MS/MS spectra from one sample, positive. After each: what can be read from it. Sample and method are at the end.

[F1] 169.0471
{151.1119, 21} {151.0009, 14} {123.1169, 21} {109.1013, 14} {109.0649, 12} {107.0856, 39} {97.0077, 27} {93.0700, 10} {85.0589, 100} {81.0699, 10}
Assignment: Ion formula probably C6H10NaO4+. Much of the strong signal is not assigned to this ion. It comes off at 5.0 min.

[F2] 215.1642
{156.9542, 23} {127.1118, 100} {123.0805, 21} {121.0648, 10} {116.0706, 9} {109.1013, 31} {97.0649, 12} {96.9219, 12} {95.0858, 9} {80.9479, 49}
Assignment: Ion formula probably C12H23O3+. It comes off at 5.0 min.

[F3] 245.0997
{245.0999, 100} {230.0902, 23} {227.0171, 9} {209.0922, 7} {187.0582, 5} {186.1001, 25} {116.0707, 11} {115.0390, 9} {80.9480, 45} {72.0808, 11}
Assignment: Low-mass fragments fit 116.0707 C5H10NO2+, 72.0808 C4H10N+. Formula: undetermined. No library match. It comes off at 5.0 min.

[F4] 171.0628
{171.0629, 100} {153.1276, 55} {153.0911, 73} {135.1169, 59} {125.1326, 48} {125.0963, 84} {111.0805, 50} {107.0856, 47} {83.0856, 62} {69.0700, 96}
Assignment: Likely formula C6H12O4 ([M+Na]+, ion C6H12NaO4+). It comes off at 5.0 min.

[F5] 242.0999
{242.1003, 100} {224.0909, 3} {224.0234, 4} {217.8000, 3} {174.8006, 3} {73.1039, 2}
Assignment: Ion formula C9H17NNaO5+; adduct and structure open. This ion alone may not settle the call. It comes off at 5.0 min.

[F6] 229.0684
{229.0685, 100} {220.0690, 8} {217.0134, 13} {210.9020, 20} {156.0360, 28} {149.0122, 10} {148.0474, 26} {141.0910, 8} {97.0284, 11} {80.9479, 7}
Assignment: Ion formula C8H14NaO6+; adduct and structure open. This scan alone may not settle the call. It comes off at 5.0 min.

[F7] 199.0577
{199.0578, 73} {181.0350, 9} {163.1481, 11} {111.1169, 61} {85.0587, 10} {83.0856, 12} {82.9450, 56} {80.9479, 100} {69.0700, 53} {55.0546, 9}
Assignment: Ion formula probably C7H12NaO5+. Much of the strong signal is not assigned to this ion. It comes off at 5.0 min.

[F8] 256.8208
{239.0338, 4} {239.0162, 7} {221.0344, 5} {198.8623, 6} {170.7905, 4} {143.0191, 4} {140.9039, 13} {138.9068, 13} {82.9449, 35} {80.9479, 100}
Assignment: Reads as inorganic or metal-containing ion. It comes off at 5.0 min.

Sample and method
Listed for the study as a whole: Synechococcus, environmental samples
MS platform: Q Exactive HF
Preparation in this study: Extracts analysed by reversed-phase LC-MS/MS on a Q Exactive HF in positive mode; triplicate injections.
Run details: method: positive mode LC-MS/MS, Q Exactive HF
Dataset: DOM Interlab-LCMS 2021 - Lab24
Tags: InterLab Study, DOM
